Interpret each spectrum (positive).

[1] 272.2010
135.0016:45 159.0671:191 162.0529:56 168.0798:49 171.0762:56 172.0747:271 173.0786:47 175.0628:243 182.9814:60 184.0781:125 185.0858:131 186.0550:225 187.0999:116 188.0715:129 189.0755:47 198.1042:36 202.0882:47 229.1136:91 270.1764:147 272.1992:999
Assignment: Tentatively 2-Nonylquinolin-4(1h)-One, CCCCCCCCCc1cc(=O)c2ccccc2[nH]1 or a related isomer (C18H25NO, [M+H]+). Retention 4.7 min.

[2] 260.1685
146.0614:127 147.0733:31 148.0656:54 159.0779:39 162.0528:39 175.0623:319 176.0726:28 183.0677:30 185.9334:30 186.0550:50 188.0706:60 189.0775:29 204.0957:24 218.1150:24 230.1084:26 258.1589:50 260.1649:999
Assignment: Ion C16H22NO2+, likely [M+H]+ of C16H21NO2; structure open. Confidence 0.76. Retention 4.8 min.
Ranked candidates for C16H21NO2 [M+H]+: 2-heptyl-3-hydroxy-4(1H)-Quinolone, CCCCCCCc1nc2ccccc2c(O)c1O, p=30%; something else, p=70%

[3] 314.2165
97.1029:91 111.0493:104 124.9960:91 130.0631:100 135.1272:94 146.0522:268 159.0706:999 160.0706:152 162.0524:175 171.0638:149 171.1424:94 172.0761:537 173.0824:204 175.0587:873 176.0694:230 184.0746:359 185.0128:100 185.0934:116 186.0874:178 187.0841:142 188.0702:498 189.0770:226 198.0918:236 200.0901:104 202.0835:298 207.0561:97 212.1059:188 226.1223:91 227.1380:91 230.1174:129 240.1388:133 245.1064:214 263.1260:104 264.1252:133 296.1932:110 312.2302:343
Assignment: Likely metal adduct ion. A better scan would help confirm this. Confidence 0.63. Retention 4.8 min.

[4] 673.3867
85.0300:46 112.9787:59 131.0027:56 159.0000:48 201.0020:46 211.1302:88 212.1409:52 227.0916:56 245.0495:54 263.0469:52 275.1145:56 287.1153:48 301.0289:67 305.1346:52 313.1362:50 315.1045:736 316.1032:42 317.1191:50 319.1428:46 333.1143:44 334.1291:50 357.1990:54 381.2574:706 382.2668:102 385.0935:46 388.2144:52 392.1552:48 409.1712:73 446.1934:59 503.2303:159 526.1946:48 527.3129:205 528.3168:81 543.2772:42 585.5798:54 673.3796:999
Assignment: Best ion formula, uncertain: C32H58NaO13+. A better scan would help confirm this. Confidence 0.62. Retention 4.8 min.
Ranked candidates for C32H58O13 [M+Na]+: Rha-Rha-C10-C10, CCCCCCCC(CC(=O)O)OC(=O)CC(CCCCCCC)OC1OC(C)C(O)C(O)C1OC1OC(C)C(O)C(O)C1O, p=21%; CCCCCCCC(CC(=O)O)OC(=O)CC(CCCCCCC)OC1OC(C)C(O)C(OC2OC(C)C(O)C(O)C2O)C1O, p=5%; CCCCCC(C)C(CC(=O)O)OC(=O)CC(OC1OC(C)C(O)C(O)C1OC1OC(C)C(O)C(O)C1O)C(C)CCCCC, p=3%; something else, p=71%

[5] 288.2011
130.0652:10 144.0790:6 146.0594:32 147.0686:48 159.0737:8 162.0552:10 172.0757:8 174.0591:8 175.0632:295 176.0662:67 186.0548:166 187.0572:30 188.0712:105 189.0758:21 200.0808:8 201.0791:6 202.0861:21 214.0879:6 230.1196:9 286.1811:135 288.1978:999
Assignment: Likely calcium adduct ion: CaC17H30N+. Confidence 0.56. Retention 4.9 min.

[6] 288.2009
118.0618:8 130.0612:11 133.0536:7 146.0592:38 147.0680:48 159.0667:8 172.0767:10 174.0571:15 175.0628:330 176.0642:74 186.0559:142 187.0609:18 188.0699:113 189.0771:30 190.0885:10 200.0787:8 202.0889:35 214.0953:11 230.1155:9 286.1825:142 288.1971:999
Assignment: Likely magnesium adduct ion: MgC14H29N2ONa+. Confidence 0.58. Retention 4.7 min.

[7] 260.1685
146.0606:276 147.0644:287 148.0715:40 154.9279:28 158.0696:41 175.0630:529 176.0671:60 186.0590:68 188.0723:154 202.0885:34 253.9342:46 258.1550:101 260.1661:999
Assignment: Likely calcium adduct ion: CaC15H26N+. A better scan would help confirm this. Confidence 0.62. Retention 4.9 min.

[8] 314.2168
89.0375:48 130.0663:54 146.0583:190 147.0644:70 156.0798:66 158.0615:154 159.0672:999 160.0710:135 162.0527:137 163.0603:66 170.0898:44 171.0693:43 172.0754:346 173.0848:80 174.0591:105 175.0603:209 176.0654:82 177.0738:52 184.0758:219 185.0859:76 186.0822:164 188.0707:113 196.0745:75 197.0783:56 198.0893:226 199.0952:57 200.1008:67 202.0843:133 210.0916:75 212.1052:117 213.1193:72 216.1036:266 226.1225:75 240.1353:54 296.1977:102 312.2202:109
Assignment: Main product ions: 216.1036 C13H14NO2+, 198.0893 C13H12NO+, 184.0758 C12H10NO+, 172.0754 C11H10NO+, 158.0615 C10H8NO+, 146.0583 C9H8NO+. Best ion formula, uncertain: C20H28NO2+. Confidence 0.79. Retention 4.8 min.

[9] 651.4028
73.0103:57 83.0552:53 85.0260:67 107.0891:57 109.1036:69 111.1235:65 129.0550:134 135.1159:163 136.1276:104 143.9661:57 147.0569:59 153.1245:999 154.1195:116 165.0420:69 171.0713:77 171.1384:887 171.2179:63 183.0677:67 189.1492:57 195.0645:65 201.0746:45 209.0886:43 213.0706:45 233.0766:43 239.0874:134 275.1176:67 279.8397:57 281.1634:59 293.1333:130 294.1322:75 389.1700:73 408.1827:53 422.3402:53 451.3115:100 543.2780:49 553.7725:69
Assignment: Best ion formula, uncertain: C32H59O13+. A better scan would help confirm this. Confidence 0.85. Retention 4.8 min.
Ranked candidates for C32H58O13 [M+H]+: Rha-Rha-C10-C10, CCCCCCCC(CC(=O)O)OC(=O)CC(CCCCCCC)OC1OC(C)C(O)C(O)C1OC1OC(C)C(O)C(O)C1O, p=22%; CCCCCCCC(CC(=O)O)OC(=O)CC(CCCCCCC)OC1OC(C)C(O)C(OC2OC(C)C(O)C(O)C2O)C1O, p=22%; CCCCCCCC(CC(=O)O)OC(=O)CC(CCCCCCC)OC1(OC2OC(C)C(O)C(O)C2O)COC(C)C(O)C1O, p=4%; something else, p=52%

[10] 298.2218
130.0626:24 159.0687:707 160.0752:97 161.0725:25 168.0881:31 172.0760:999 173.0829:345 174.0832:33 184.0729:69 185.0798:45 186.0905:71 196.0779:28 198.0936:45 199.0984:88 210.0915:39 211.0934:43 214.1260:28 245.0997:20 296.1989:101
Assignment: Tentatively CCCCCCCCC=CCc1cc(=O)c2ccccc2[nH]1 or a related isomer (C20H27NO, [M+H]+). Likely class: Quinolines and derivatives. Confidence 0.52. Retention 4.8 min.
Ranked candidates for C20H27NO [M+H]+: CCCCCCCCC=CCc1cc(=O)c2ccccc2[nH]1, p=52%; 2-[(E)-dec-1-enyl]-1-methylquinolin-4-one, CCCCCCCCC=Cc1cc(=O)c2ccccc2n1C, p=6%; 2-octyl-1-prop-1-enylquinolin-4-one, CC=Cn1c(CCCCCCCC)cc(=O)c2ccccc21, p=4%; something else, p=38%

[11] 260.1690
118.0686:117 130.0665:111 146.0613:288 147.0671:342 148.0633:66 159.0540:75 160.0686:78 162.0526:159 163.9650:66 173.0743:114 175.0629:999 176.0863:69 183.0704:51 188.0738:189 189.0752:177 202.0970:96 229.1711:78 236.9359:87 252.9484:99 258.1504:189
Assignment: Likely calcium adduct ion: CaC15H26N+. A better scan would help confirm this. Confidence 0.71. Retention 4.8 min.

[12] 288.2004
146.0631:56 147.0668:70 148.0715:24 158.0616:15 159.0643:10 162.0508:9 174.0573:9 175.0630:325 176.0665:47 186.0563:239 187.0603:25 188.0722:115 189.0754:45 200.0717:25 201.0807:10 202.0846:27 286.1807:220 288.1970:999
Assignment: Likely calcium adduct ion: CaC17H30N+. Confidence 0.56. Retention 4.9 min.

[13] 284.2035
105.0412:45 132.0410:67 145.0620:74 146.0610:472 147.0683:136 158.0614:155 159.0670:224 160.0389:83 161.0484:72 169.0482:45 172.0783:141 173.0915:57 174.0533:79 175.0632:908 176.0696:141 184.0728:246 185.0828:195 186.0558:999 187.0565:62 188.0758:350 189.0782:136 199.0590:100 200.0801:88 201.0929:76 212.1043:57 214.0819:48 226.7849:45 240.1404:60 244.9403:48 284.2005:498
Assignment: Best ion formula, uncertain: C19H26NO+. A better scan would help confirm this. Much of the strong signal is not assigned to this ion. Retention 4.7 min.

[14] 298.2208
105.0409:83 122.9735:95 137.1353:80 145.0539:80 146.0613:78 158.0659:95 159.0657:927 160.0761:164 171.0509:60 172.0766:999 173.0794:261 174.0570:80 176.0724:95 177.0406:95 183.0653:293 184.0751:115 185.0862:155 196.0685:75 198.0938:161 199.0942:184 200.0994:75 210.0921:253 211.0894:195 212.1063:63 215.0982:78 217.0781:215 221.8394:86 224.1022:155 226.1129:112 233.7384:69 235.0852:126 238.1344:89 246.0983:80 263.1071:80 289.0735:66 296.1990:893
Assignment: Best ion formula, uncertain: C20H28NO+. A better scan would help confirm this. Retention 4.8 min.

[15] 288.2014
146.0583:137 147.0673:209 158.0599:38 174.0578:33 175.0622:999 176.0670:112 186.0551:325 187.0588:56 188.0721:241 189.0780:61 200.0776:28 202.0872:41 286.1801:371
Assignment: Likely magnesium adduct ion: MgC14H29N2ONa+. Confidence 0.58. Retention 4.8 min.

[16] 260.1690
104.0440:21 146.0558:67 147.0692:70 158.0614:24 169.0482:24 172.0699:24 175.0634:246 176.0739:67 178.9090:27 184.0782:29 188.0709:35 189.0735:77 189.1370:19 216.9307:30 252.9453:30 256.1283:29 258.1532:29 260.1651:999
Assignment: Likely calcium adduct ion: CaC15H26N+. A better scan would help confirm this. Confidence 0.69. Retention 5.0 min.

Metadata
Organism or sample type: Pseudomonas aeruginosa
Instrument: microTOF LC
Study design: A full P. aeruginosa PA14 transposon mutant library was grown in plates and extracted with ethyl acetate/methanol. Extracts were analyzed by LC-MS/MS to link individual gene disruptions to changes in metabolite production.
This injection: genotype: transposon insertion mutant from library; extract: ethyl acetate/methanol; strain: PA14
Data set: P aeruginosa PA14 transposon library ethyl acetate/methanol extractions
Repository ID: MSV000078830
